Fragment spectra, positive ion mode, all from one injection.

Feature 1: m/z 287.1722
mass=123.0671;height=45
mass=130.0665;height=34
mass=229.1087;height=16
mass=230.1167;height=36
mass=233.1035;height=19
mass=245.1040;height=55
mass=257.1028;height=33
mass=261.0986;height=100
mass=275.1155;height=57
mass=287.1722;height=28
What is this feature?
No formula scored well. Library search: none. Retention 2.7 min.

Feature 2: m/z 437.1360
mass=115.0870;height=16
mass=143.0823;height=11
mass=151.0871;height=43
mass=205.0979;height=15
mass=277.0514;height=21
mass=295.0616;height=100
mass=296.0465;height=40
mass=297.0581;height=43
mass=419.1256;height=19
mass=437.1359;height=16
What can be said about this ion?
Neutral losses: H2O to 419.1256. Low-mass fragments fit 115.0870 C5H11N2O+. Candidate ion formulas, none certain: C14H26N2NaO12+ (score 0.34, explains 94%); C24H17N6O3+ (score 0.12, explains 89%). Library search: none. Retention 3.6 min.

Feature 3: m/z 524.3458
mass=70.0652;height=72 C4H8N+
mass=86.0968;height=19 C5H12N+
mass=116.0710;height=46 C5H10NO2+
mass=169.1342;height=100 C9H17N2O+
mass=185.1652;height=20 C10H21N2O+
mass=197.1289;height=43 C10H17N2O2+
mass=263.1396;height=25 C14H19N2O3+
mass=312.1922;height=66 C15H26N3O4+
mass=409.2813;height=33 C21H37N4O4+
mass=524.3432;height=32 C26H46N5O6+ (precursor)
What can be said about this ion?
Tentatively CC(C)CC(NC(=O)C(N)C(C)C)C(=O)N1CCCC1C(=O)NC(C(=O)N1CCCC1C(=O)O)C(C)C or a related isomer (C26H45N5O6, [M+H]+). Class: Polypeptides. Retention 5.1 min.
Candidates for C26H45N5O6 [M+H]+, with the chance of each: CC(C)CC(NC(=O)C(N)C(C)C)C(=O)N1CCCC1C(=O)NC(C(=O)N1CCCC1C(=O)O)C(C)C (0.14) | none of these (0.86)

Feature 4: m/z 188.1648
mass=86.0967;height=100 C5H12N+
mass=87.1008;height=5
mass=188.1642;height=12 C10H22NO2+ (precursor)
Annotation?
C10H22NO2+; most likely C10H21NO2 as [M+H]+. No structure assigned. This scan alone may not settle the call. Retention 5.3 min.

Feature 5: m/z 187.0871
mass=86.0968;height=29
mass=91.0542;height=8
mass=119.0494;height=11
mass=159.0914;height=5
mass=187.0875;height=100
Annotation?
Ion formula C11H11N2O+; adduct and structure open. Retention 5.4 min.

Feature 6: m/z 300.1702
mass=70.0645;height=14 C4H8N+
mass=86.0965;height=18 C5H12N+
mass=116.0708;height=58 C5H10NO2+
mass=117.0740;height=6
mass=130.0652;height=100 C9H8N+
mass=131.0684;height=10
mass=156.1021;height=7 C8H14NO2+
mass=176.0708;height=5 C10H10NO2+
mass=298.1172;height=8
mass=300.1700;height=12 C17H22N3O2+ (precursor)
Which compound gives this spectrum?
C17H22N3O2+; most likely C17H21N3O2 as [M+H]+. No structure assigned. Retention 5.7 min.

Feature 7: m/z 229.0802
mass=83.0497;height=5
mass=86.0964;height=16
mass=107.0491;height=5
mass=154.0861;height=6
mass=181.0763;height=11 C12H9N2+
mass=182.0852;height=16 C12H10N2+•
mass=214.0567;height=79 C12H10N2S+•
mass=215.0608;height=12
mass=227.1762;height=32
mass=229.0801;height=100 C13H13N2S+ (precursor)
What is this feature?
C13H13N2S+; most likely C13H12N2S as [M+H]+. No structure assigned. Retention 6.0 min.
Candidates for C13H12N2S [M+H]+, with the chance of each: 1-methylsulfanyl-9H-carbazol-2-amine, CSc1c(N)ccc2c1[nH]c1ccccc12 (0.21) | 1-methyl-4-methylthio-beta-carboline, CSc1cnc(C)c2[nH]c3ccccc3c12 (0.12) | 10-methyl-3-phenothiazinamine, CN1c2ccccc2Sc2cc(N)ccc21 (0.05) | none of these (0.62)

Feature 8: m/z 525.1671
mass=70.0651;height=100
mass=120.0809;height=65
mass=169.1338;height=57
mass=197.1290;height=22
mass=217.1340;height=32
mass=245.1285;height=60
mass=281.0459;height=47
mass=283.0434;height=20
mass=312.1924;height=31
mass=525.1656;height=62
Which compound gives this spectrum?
Low-mass fragments fit 120.0809 C8H10N+, 70.0651 C4H8N+. No formula scored well. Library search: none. Retention 6.0 min.

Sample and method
Sample origin: Burkholderia thailandensis
MS platform: impact II
Study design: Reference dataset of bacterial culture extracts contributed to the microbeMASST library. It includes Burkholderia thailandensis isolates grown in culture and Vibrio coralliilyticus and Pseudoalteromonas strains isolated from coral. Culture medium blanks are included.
Material: bacterial culture extract
MassIVE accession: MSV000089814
